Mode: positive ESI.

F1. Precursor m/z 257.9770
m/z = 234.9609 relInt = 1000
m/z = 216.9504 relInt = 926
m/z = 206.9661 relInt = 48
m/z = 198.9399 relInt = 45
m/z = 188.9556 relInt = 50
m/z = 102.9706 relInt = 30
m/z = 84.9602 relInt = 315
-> Reads as inorganic or metal-containing ion. RT = 0.6 min

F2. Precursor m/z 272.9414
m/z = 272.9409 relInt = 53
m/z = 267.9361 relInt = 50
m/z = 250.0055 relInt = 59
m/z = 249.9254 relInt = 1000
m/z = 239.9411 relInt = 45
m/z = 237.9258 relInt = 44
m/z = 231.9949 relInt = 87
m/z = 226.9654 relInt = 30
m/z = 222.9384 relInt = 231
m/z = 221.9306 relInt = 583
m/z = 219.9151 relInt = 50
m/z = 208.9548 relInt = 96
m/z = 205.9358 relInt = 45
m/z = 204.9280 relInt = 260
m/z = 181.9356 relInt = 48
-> Reads as inorganic or metal-containing ion. RT = 0.6 min

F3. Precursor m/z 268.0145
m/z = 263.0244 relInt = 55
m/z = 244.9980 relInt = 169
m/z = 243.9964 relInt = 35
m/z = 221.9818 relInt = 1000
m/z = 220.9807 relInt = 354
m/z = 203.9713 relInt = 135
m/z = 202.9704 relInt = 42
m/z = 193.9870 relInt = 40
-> Reads as inorganic or metal-containing ion. RT = 0.6 min

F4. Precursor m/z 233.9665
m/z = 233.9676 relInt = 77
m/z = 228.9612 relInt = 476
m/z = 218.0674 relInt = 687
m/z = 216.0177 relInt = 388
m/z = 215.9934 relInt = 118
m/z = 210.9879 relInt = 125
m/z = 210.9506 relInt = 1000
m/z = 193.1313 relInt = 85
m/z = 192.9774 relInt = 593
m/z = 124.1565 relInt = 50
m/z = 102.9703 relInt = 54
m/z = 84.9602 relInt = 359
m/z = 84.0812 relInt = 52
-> Reads as inorganic or metal-containing ion. RT = 0.6 min

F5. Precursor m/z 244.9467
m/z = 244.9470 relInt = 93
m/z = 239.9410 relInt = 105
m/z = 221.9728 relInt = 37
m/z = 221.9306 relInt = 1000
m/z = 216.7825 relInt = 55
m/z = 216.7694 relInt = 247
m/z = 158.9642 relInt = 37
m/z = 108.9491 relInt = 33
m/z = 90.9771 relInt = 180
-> Reads as inorganic or metal-containing ion. RT = 0.6 min

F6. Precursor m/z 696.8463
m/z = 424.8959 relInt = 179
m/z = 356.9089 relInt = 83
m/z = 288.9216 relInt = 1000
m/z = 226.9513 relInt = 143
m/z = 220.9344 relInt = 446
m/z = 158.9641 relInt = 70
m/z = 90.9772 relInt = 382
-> Reads as inorganic or metal-containing ion. RT = 0.6 min

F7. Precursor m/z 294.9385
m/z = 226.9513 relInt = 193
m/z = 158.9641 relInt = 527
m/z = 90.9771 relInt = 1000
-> Reads as inorganic or metal-containing ion. RT = 0.7 min

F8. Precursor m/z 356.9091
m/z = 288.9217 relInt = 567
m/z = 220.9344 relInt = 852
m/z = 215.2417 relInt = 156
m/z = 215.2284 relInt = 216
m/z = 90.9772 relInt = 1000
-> Reads as inorganic or metal-containing ion. This scan alone may not settle the call. RT = 0.7 min

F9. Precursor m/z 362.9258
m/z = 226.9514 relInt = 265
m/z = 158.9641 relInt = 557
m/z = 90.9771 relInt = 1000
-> Reads as inorganic or metal-containing ion. RT = 0.7 min

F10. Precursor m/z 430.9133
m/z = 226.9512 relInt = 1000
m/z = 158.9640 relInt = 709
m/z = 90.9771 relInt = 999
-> Reads as inorganic or metal-containing ion. RT = 0.7 min

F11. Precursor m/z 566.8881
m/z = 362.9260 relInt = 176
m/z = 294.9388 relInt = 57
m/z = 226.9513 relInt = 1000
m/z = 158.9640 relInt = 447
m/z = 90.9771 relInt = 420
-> Reads as inorganic or metal-containing ion. RT = 0.7 min

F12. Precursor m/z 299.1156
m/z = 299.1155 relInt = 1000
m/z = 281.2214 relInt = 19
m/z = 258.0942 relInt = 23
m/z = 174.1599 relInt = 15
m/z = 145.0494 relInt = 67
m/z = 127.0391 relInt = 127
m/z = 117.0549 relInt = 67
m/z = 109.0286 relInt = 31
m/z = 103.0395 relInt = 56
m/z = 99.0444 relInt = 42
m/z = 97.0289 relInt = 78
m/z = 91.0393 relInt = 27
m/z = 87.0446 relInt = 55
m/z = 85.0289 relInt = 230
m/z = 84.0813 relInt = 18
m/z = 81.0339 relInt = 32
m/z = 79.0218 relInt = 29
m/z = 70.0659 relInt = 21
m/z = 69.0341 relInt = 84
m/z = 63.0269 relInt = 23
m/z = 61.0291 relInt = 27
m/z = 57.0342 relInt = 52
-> Ranked ion formulas (unconfirmed): C11H23O7S+ (score 0.84, explains 78%). The first would be C11H22O7S as [M+H]+. Under C11H23O7S+: fragments: 145.0494 C6H9O4+, 127.0391 C6H7O3+, 117.0549 C5H9O3+, 109.0286 C6H5O2+, 103.0395 C4H7O3+, 99.0444 C5H7O2+, 97.0289 C5H5O2+, 91.0393 C3H7O3+, 87.0446 C4H7O2+, 85.0289 C4H5O2+, 81.0339 C5H5O+, 79.0218 C2H7OS+, 69.0341 C4H5O+, 63.0269 C2H7S+, 61.0291 C2H5O2+, 57.0342 C3H5O+. RT = 0.7 min

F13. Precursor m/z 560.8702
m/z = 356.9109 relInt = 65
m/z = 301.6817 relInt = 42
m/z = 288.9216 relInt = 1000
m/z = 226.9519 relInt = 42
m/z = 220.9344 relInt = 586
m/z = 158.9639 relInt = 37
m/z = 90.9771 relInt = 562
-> Reads as inorganic or metal-containing ion. RT = 0.7 min

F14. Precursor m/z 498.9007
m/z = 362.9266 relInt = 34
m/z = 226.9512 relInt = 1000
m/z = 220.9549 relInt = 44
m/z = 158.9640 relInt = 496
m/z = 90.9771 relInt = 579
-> Likely salt cluster ion: C7H3O10F6Na6+. RT = 0.7 min

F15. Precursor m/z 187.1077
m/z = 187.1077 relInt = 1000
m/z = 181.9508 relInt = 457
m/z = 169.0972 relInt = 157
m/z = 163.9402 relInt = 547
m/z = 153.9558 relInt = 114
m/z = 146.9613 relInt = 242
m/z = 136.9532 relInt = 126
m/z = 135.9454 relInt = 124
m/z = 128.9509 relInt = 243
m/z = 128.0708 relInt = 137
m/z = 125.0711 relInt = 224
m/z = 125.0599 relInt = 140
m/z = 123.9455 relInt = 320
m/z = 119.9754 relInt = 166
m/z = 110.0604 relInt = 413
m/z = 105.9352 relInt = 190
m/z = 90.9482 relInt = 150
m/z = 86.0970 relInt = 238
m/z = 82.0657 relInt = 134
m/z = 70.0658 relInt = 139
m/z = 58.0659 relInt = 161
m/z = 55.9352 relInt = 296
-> Ion formula probably C8H15N2O3+. This scan alone may not settle the call. RT = 0.7 min

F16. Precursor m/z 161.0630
m/z = 161.0630 relInt = 1000 annotation = precursor
m/z = 99.0445 relInt = 666 annotation = C5H7O2+ loss of C2H6S
m/z = 71.0498 relInt = 156 annotation = C4H7O+ loss of C3H6OS
m/z = 61.0114 relInt = 125 annotation = C2H5S+
-> Ion formula probably C7H13O2S+. RT = 0.7 min.
Possible structures for C7H13O2S [M]+ (probability): [(E)-4-methoxy-4-oxobut-2-enyl]-dimethylsulfanium, COC(=O)C=CC[S+](C)C: 10%; C=C(C[S+](C)C)C(=O)OC (in silico): 5%; CC(=O)C(=O)CC[S+](C)C (in silico): 4%; none of these: 81%

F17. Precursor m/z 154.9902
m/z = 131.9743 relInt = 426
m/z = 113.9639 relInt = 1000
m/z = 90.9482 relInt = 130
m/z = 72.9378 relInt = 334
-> Reads as inorganic or metal-containing ion. RT = 0.7 min

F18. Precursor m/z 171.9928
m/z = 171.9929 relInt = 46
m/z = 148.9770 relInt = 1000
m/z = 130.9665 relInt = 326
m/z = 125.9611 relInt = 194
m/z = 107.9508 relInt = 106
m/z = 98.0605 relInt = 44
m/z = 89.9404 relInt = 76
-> Reads as inorganic or metal-containing ion. RT = 0.8 min

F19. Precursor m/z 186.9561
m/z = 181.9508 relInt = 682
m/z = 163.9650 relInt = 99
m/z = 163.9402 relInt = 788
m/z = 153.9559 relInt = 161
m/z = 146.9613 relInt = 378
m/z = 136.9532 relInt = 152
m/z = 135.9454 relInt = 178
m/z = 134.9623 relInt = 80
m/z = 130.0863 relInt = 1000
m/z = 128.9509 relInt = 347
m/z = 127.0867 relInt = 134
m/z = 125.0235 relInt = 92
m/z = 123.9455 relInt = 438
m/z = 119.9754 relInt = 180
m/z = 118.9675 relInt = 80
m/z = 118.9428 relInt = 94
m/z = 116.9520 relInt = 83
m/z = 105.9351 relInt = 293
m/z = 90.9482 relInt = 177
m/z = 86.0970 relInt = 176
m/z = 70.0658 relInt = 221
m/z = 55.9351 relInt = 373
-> Reads as inorganic or metal-containing ion. RT = 0.8 min

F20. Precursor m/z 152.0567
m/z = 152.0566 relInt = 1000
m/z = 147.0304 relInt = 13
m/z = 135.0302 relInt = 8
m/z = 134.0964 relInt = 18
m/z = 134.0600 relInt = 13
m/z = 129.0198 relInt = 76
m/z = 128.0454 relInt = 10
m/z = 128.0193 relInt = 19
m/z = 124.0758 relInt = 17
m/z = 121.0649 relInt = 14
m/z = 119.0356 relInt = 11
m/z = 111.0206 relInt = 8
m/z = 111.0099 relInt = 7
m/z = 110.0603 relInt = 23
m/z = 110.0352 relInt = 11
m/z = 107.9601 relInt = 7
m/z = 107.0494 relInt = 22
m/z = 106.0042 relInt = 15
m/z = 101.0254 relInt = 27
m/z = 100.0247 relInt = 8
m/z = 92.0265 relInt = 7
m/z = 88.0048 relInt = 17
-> Composition C5H6N5O+; not identified further. RT = 0.8 min

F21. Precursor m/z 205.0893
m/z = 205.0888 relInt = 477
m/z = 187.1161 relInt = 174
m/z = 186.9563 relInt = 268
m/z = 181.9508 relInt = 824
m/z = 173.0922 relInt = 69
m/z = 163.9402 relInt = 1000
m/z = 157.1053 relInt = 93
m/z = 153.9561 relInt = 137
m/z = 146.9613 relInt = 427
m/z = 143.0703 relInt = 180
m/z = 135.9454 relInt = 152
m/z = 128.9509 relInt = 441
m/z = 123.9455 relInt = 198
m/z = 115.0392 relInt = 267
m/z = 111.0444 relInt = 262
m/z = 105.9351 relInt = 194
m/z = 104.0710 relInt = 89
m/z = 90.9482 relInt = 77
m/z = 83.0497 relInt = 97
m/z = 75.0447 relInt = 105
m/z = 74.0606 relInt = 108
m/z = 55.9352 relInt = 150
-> By mass alone: 143.0703 C7H11O3+, 115.0392 C5H7O3+, 83.0497 C5H7O+. RT = 0.8 min

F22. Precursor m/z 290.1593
m/z = 290.1586 relInt = 831 annotation = precursor
m/z = 272.1107 relInt = 81
m/z = 258.1334 relInt = 1000 annotation = C12H20NO5+ loss of CH4O
m/z = 220.9251 relInt = 111
m/z = 214.1071 relInt = 377 annotation = C10H16NO4+ loss of C3H8O2
m/z = 196.0966 relInt = 52 annotation = C10H14NO3+ loss of C3H10O3
m/z = 162.0759 relInt = 59 annotation = C6H12NO4+
m/z = 140.0705 relInt = 202 annotation = C7H10NO2+
m/z = 130.0864 relInt = 112 annotation = C6H12NO2+
m/z = 129.1022 relInt = 61
m/z = 122.0600 relInt = 88 annotation = C7H8NO+
m/z = 120.0808 relInt = 59 annotation = C8H10N+
m/z = 112.0758 relInt = 62 annotation = C6H10NO+
m/z = 104.0710 relInt = 94 annotation = C4H10NO2+
m/z = 86.0969 relInt = 103 annotation = C5H12N+
m/z = 86.0606 relInt = 93 annotation = C4H8NO+
m/z = 84.0814 relInt = 83 annotation = C5H10N+
m/z = 84.0449 relInt = 67 annotation = C4H6NO+
m/z = 83.0496 relInt = 74 annotation = C5H7O+
m/z = 74.0607 relInt = 128 annotation = C3H8NO+
m/z = 72.0814 relInt = 72 annotation = C4H10N+
m/z = 70.0656 relInt = 63 annotation = C4H8N+
-> Ion formula probably C13H24NO6+. RT = 0.8 min

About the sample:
Source given for the study: environmental samples
Extract: PPL solid-phase extraction
Material: algae extract 5% in marine DOM
Method: laboratory 8
Title: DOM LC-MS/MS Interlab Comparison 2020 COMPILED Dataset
